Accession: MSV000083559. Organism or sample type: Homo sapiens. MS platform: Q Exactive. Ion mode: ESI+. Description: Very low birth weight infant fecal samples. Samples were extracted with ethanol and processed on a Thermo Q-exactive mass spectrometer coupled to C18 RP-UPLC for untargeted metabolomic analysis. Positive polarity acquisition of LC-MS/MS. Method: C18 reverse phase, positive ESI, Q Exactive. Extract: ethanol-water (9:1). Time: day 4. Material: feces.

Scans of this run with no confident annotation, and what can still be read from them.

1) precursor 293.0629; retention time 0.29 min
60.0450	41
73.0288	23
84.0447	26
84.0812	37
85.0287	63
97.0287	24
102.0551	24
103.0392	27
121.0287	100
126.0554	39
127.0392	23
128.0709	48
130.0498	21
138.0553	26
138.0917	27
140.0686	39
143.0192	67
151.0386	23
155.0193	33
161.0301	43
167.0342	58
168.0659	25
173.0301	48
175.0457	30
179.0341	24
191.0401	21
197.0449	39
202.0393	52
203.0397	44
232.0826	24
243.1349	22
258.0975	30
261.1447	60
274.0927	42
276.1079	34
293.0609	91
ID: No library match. No confident formula. Small ions: 138.0553 C7H8NO2+, 130.0498 C5H8NO3+, 128.0709 C6H10NO2+, 127.0392 C6H7O3+, 103.0392 C4H7O3+, 102.0551 C4H8NO2+, 97.0287 C5H5O2+, 85.0287 C4H5O2+, 84.0812 C5H10N+, 84.0447 C4H6NO+, 73.0288 C3H5O2+, 60.0450 C2H6NO+. Commonly read as 84.0812 (lysine or pipecolate immonium), 84.0447 (glutamate or glutamine fragment), though other structures fit.

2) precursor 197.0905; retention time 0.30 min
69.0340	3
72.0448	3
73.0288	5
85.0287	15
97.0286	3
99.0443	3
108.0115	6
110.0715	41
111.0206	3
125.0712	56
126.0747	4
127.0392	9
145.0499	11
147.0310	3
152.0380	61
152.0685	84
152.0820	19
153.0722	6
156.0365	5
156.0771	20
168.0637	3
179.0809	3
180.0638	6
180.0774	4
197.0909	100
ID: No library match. No confident formula. Neutral losses: CH3NO to 152.0685. Small ions: 152.0820 C7H10N3O+, 125.0712 C6H9N2O+, 85.0287 C4H5O2+, 73.0288 C3H5O2+.

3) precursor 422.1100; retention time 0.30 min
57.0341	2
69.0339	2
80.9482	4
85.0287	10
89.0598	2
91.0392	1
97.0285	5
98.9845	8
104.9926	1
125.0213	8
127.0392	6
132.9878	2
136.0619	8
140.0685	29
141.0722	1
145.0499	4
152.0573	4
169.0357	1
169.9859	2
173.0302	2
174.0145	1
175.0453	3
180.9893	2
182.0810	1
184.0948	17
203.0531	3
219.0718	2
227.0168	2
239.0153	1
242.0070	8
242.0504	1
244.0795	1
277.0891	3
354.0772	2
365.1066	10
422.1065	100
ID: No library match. No confident formula. Small ions: 127.0392 C6H7O3+, 89.0598 C4H9O2+, 85.0287 C4H5O2+, 69.0339 C4H5O+, 57.0341 C3H5O+.

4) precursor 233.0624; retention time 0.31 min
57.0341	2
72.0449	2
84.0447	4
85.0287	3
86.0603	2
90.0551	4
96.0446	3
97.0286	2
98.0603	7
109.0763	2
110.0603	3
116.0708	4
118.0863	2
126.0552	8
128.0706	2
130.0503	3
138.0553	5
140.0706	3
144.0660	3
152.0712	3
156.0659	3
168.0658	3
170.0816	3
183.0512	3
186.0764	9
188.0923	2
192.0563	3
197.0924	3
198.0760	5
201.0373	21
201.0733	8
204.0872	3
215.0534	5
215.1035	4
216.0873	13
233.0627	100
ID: Composition C7H14NaO7+; not identified further. A better scan would help confirm this.

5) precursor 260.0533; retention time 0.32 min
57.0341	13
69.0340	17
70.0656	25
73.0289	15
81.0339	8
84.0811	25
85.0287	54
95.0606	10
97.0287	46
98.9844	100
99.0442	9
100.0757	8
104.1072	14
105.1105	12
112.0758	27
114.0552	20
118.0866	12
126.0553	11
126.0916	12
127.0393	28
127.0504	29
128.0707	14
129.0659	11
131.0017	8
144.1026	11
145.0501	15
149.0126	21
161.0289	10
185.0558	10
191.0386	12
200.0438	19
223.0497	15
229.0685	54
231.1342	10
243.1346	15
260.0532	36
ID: Likely formula C6H14NO8P ([M+H]+, ion C6H15NO8P+).
Peak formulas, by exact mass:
  57.0341 = C3H5O+
  69.0340 = C4H5O+
  70.0656 = C4H8N+
  73.0289 = C3H5O2+
  81.0339 = C5H5O+
  84.0811 = C5H10N+
  85.0287 = C4H5O2+
  97.0287 = C5H5O2+
  98.9844 = H4O4P+
  99.0442 = C5H7O2+
  100.0757 = C5H10NO+
  104.1072 = C5H14NO+
  112.0758 = C6H10NO+
  114.0552 = C5H8NO2+
  118.0866 = C5H12NO2+
  126.0553 = C6H8NO2+
  127.0393 = C6H7O3+
  128.0707 = C6H10NO2+
  260.0532 = precursor
Structure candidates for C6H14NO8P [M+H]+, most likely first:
  NC1OC(COP(=O)(O)O)C(O)C(O)C1O 6%
  Glucosamine-1P, NC1C(OP(=O)(O)O)OC(CO)C(O)C1O 5%
  other 89%

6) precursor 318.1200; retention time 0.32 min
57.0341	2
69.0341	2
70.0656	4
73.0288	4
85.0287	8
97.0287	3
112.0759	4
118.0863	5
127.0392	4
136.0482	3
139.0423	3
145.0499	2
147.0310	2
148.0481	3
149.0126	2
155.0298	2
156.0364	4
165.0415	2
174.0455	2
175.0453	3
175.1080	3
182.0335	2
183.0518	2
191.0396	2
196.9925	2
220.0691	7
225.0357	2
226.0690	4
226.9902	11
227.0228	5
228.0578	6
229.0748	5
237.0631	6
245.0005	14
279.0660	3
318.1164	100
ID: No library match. No confident formula. Small ions: 127.0392 C6H7O3+, 118.0863 C5H12NO2+, 112.0759 C6H10NO+, 97.0287 C5H5O2+, 85.0287 C4H5O2+, 73.0288 C3H5O2+, 70.0656 C4H8N+, 69.0341 C4H5O+, 57.0341 C3H5O+. Commonly read as 70.0656 (proline immonium), though other structures fit.

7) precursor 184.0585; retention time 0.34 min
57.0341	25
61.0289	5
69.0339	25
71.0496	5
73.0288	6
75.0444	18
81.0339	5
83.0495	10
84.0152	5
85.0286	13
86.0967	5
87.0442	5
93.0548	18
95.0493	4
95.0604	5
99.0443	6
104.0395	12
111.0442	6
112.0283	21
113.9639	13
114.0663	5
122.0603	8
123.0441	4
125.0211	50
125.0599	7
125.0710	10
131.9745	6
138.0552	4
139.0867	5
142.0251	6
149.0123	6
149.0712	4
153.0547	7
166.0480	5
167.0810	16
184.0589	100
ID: Best ion formula, uncertain: C6H11NNaO4+.
Peak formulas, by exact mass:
  57.0341 = C3H5O+
  61.0289 = C2H5O2+
  69.0339 = C4H5O+
  71.0496 = C4H7O+
  73.0288 = C3H5O2+
  75.0444 = C3H7O2+
  81.0339 = C5H5O+
  83.0495 = C5H7O+
  85.0286 = C4H5O2+
  87.0442 = C4H7O2+
  93.0548 = C3H9O3+
  95.0493 = C6H7O+
  99.0443 = C5H7O2+
  111.0442 = C6H7O2+
  125.0211 = C4H6NaO3+
  166.0480 = C6H9NNaO3+
  184.0589 = precursor
Structure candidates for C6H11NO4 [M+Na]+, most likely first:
  Aminoadipate, NC(CCCC(=O)O)C(=O)O 26%
  other 74%

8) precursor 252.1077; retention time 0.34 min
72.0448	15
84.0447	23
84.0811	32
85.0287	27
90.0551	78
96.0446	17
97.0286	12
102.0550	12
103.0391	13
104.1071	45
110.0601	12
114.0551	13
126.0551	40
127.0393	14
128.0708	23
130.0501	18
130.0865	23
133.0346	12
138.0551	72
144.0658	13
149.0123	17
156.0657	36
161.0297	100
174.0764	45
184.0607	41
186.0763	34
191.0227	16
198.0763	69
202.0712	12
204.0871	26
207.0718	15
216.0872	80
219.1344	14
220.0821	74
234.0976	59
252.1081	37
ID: Composition C9H18NO7+; not identified further.
Peak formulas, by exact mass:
  72.0448 = C3H6NO+
  84.0447 = C4H6NO+
  84.0811 = C5H10N+
  85.0287 = C4H5O2+
  90.0551 = C3H8NO2+
  96.0446 = C5H6NO+
  97.0286 = C5H5O2+
  102.0550 = C4H8NO2+
  103.0391 = C4H7O3+
  104.1071 = C5H14NO+
  110.0601 = C6H8NO+
  114.0551 = C5H8NO2+
  126.0551 = C6H8NO2+
  127.0393 = C6H7O3+
  128.0708 = C6H10NO2+
  130.0501 = C5H8NO3+
  130.0865 = C6H12NO2+
  138.0551 = C7H8NO2+
  144.0658 = C6H10NO3+
  156.0657 = C7H10NO3+
  174.0764 = C7H12NO4+
  184.0607 = C8H10NO4+
  186.0763 = C8H12NO4+
  198.0763 = C9H12NO4+
  202.0712 = C8H12NO5+
  204.0871 = C8H14NO5+
  216.0872 = C9H14NO5+
  220.0821 = C8H14NO6+
  234.0976 = C9H16NO6+
  252.1081 = precursor

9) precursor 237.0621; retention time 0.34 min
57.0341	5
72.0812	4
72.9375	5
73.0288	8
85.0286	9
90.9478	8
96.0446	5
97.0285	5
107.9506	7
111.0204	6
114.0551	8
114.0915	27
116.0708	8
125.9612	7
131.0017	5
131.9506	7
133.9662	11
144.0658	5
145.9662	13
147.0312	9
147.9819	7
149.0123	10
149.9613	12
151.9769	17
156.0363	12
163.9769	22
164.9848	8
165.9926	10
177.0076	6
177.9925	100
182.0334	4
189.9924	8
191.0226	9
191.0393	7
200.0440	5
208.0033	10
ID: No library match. No confident formula. Small ions: 116.0708 C5H10NO2+, 114.0551 C5H8NO2+, 96.0446 C5H6NO+, 85.0286 C4H5O2+, 73.0288 C3H5O2+.

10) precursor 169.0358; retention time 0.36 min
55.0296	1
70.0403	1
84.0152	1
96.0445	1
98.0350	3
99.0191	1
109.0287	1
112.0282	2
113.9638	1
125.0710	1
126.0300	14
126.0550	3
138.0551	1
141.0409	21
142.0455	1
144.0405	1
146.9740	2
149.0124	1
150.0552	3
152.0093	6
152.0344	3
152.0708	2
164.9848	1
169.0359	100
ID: Likely Uric acid, O=c1[nH]c(=O)c2[nH]c(O)nc2[nH]1 or a close isomer (C5H4N4O3, [M+H]+). A better scan would help confirm this.
Peak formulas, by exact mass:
  98.0350 = C3H4N3O+
  99.0191 = C3H3N2O2+
  126.0300 = C4H4N3O2+
  141.0409 = C4H5N4O2+
  169.0359 = precursor
Structure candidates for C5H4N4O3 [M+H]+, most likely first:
  Uric acid, O=c1[nH]c(=O)c2[nH]c(O)nc2[nH]1 46%
  2,4-dihydro-1H-pyrazolo[4,3-d]pyrimidine-3,5,7-trione, O=c1[nH]c(=O)c2[nH][nH]c(=O)c2[nH]1 4%
  other 50%

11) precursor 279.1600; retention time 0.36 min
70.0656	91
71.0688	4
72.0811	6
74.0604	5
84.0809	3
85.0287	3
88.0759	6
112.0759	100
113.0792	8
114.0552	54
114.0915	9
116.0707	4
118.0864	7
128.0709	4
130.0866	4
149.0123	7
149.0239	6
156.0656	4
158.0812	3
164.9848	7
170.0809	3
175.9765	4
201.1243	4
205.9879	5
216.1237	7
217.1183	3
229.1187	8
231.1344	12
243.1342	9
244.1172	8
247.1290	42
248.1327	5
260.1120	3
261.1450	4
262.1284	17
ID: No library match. No confident formula. Small ions: 118.0864 C5H12NO2+, 114.0552 C5H8NO2+, 88.0759 C4H10NO+, 72.0811 C4H10N+, 70.0656 C4H8N+. Commonly read as 70.0656 (proline immonium), though other structures fit.

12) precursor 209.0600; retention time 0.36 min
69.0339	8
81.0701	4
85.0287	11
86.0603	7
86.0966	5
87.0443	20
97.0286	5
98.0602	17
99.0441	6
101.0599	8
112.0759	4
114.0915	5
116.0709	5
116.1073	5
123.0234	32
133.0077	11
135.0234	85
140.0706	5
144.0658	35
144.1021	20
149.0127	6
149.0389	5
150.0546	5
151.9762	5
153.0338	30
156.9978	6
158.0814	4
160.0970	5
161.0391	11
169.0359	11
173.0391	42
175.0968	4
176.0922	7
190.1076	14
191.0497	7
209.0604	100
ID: Probably not a sample metabolite as such: calcium adduct ion, CaC8H13N2O2+.

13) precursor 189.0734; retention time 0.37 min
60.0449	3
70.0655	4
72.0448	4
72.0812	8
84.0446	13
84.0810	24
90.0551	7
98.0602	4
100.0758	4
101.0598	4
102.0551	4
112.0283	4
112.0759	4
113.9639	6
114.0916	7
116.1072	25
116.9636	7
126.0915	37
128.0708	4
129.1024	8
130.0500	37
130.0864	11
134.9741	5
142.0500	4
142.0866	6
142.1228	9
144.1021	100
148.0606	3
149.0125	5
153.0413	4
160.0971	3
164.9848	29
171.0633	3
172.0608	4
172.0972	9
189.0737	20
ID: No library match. No confident formula. Small ions: 130.0500 C5H8NO3+, 84.0810 C5H10N+, 84.0446 C4H6NO+. Commonly read as 84.0810 (lysine or pipecolate immonium), though other structures fit.

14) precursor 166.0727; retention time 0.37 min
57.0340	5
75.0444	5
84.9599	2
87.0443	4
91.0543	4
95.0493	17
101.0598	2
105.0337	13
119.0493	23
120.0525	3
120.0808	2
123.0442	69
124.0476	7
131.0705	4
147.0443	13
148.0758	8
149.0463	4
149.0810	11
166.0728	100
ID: Best ion formula, uncertain: C6H8N5O+. This ion alone may not settle the call.

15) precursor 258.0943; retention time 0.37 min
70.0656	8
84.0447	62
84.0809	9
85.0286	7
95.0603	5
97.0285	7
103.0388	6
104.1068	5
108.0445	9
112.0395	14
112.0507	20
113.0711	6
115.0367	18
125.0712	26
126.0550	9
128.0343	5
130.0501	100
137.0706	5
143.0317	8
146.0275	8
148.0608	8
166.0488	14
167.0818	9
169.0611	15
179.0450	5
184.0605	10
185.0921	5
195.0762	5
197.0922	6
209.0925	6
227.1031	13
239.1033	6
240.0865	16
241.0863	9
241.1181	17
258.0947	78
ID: Best ion formula, uncertain: C9H17NNaO6+. This ion alone may not settle the call.
Peak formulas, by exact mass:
  70.0656 = C4H8N+
  84.0447 = C4H6NO+
  84.0809 = C5H10N+
  85.0286 = C4H5O2+
  97.0285 = C5H5O2+
  103.0388 = C4H7O3+
  104.1068 = C5H14NO+
  108.0445 = C6H6NO+
  112.0395 = C5H6NO2+
  115.0367 = C3H8NaO3+
  126.0550 = C6H8NO2+
  128.0343 = C5H6NO3+
  130.0501 = C5H8NO3+
  143.0317 = C4H8NaO4+
  148.0608 = C5H10NO4+
  184.0605 = C8H10NO4+
  258.0947 = precursor

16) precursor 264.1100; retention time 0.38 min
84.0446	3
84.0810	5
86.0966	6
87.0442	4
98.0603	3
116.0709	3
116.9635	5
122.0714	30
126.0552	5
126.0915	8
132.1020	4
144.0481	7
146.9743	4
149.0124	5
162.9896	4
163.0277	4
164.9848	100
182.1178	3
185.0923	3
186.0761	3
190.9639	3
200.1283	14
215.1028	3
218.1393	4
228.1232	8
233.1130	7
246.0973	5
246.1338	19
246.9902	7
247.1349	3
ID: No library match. No confident formula. Small ions: 126.0552 C6H8NO2+, 122.0714 C6H8N3+, 86.0966 C5H12N+.
